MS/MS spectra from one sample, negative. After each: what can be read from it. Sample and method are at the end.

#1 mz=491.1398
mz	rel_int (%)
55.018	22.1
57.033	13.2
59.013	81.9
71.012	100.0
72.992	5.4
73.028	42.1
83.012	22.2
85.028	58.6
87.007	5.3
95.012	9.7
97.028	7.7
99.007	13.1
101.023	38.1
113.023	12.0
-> Ion C20H27O14-, likely [M+HCOO]- of C19H26O12; structure open.

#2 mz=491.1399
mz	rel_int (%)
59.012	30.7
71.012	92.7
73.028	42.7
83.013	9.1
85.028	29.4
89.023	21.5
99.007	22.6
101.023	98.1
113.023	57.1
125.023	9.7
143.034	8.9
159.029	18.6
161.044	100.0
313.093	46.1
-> Ion C20H27O14-, likely [M+HCOO]- of C19H26O12; structure open.

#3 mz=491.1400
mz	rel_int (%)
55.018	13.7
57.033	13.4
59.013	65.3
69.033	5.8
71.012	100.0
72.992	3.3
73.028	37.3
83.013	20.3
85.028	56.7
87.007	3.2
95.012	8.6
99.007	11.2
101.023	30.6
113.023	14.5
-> Ion C20H27O14-, likely [M+HCOO]- of C19H26O12; structure open.

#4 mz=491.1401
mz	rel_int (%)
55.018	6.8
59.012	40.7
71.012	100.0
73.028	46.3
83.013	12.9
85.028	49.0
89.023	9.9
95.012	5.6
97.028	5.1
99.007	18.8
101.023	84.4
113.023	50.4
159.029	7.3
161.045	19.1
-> Ion C20H27O14-, likely [M+HCOO]- of C19H26O12; structure open.

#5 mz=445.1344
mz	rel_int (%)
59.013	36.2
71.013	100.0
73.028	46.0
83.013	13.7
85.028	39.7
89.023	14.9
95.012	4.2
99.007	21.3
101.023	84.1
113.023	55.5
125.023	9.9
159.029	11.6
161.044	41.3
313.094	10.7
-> Ion C19H25O12-, likely [M-H]- of C19H26O12; structure open.

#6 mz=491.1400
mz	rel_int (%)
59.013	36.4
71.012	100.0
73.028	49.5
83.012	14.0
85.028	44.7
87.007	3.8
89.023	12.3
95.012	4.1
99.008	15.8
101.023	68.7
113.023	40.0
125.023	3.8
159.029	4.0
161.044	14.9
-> Ion C20H27O14-, likely [M+HCOO]- of C19H26O12; structure open.

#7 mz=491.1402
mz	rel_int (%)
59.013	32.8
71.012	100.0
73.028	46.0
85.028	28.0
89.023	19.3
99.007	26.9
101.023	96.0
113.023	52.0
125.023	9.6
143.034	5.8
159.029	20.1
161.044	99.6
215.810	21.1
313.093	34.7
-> Ion C20H27O14-, likely [M+HCOO]- of C19H26O12; structure open.

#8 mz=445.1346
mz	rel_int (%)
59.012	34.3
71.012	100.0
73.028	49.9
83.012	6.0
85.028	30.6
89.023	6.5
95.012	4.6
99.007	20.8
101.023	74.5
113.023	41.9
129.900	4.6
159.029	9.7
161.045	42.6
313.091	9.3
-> Ion C19H25O12-, likely [M-H]- of C19H26O12; structure open.

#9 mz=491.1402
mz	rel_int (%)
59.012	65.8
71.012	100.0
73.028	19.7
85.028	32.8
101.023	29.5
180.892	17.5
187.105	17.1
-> Ion C20H27O14-, likely [M+HCOO]- of C19H26O12; structure open. Much of the strong signal is not assigned to this ion.

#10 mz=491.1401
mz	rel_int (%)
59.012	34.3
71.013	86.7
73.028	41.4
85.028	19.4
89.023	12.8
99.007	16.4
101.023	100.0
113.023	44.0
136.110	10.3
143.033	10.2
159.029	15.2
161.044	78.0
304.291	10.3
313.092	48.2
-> Ion C20H27O14-, likely [M+HCOO]- of C19H26O12; structure open.

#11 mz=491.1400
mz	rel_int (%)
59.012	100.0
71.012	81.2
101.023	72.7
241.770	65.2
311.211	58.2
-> Composition C20H27O14-; not identified further. Much of the strong signal is not assigned to this ion.

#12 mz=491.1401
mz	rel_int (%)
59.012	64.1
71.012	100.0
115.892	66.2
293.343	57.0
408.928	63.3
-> Tentative composition C20H27O14-. This scan alone may not settle the call. Much of the strong signal is not assigned to this ion.

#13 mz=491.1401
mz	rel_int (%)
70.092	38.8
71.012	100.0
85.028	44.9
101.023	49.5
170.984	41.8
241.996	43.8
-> Tentative composition C20H27O14-. This scan alone may not settle the call. Much of the strong signal is not assigned to this ion.

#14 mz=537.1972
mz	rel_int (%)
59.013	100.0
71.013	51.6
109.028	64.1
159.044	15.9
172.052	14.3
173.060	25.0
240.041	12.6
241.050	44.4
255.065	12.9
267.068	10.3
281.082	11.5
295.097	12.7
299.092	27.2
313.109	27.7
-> Tentative composition C26H33O12-.

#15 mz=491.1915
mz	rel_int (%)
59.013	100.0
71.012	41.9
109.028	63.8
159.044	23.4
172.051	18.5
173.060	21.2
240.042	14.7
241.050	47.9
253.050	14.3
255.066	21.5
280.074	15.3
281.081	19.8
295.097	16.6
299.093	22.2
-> Ion C25H31O10-, likely [M-H]- of C25H32O10; structure open.

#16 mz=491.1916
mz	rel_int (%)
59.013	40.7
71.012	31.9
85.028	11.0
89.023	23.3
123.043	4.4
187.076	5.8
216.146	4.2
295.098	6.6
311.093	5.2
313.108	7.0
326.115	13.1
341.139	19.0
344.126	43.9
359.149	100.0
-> Tentatively Schizandriside, COc1cc(C2c3cc(O)c(OC)cc3CC(CO)C2COC2OCC(O)C(O)C2O)ccc1O or a related isomer (C25H32O10, [M-H]-). Confidence 0.52.
Ranked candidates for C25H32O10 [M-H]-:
  0.19 Schizandriside, COc1cc(C2c3cc(O)c(OC)cc3CC(CO)C2COC2OCC(O)C(O)C2O)ccc1O
  0.06 Isolariciresinol 9'-O-arabinofuranoside, COc1cc(C2c3cc(O)c(OC)cc3CC(CO)C2COC2OC(CO)C(O)C2O)ccc1O
  0.75 other
Peak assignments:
  187.076 = C12H11O2-
  295.098 = C18H15O4-
  311.093 = C18H15O5-
  313.108 = C18H17O5-
  326.115 = C19H18O5-•
  341.139 = C20H21O5-
  344.126 = C19H20O6-•
  359.149 = C20H23O6-

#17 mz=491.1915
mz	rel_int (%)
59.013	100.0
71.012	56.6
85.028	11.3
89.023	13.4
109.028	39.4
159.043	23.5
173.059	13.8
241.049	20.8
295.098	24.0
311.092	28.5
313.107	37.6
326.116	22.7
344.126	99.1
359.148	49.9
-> Composition C25H31O10-; not identified further.

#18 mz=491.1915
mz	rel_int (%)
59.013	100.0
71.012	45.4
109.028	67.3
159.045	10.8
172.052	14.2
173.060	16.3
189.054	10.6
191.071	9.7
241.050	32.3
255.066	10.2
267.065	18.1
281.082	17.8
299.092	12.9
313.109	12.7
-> Ion C25H31O10-, likely [M-H]- of C25H32O10; structure open.

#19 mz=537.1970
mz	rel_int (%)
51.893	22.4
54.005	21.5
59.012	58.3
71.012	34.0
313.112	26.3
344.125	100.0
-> Tentative composition C26H33O12-.

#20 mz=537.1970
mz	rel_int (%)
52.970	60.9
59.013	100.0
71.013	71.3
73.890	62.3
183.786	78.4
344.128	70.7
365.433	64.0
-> Composition C26H33O12-; not identified further. This scan alone may not settle the call. Much of the strong signal is not assigned to this ion.

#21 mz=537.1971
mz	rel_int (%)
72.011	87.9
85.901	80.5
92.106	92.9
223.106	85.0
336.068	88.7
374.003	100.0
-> Tentative composition C26H33O12-. This scan alone may not settle the call. Much of the strong signal is not assigned to this ion.

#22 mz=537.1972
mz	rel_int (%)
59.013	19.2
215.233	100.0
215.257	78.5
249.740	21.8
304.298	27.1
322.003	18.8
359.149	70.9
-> Tentative composition C26H33O12-. This scan alone may not settle the call. Much of the strong signal is not assigned to this ion.

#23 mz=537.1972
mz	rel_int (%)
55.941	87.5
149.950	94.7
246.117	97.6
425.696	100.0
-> Tentative composition C26H33O12-. This scan alone may not settle the call. Much of the strong signal is not assigned to this ion.

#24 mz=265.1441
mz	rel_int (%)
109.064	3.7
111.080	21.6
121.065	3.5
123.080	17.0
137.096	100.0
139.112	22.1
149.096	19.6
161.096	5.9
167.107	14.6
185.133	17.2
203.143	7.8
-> Composition C15H21O4-; not identified further.

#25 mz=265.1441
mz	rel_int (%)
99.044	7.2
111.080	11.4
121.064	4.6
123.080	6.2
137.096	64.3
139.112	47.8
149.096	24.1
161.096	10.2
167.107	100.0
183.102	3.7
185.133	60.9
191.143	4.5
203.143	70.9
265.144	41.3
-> Composition C15H21O4-; not identified further.

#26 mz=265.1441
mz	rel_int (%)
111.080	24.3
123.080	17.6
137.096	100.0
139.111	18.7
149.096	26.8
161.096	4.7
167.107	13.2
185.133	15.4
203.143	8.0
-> Composition C15H21O4-; not identified further.

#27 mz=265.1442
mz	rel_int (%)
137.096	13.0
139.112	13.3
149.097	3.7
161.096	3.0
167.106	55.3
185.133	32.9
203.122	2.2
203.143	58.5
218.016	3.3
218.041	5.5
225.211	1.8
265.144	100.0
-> Composition C15H21O4-; not identified further.

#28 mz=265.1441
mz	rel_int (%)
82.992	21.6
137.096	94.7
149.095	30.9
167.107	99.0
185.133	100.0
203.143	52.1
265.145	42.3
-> Composition C15H21O4-; not identified further.

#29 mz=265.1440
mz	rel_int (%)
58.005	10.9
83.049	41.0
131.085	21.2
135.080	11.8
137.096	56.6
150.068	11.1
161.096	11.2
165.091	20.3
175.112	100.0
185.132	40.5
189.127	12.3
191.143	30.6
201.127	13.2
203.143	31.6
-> Composition C15H21O4-; not identified further.
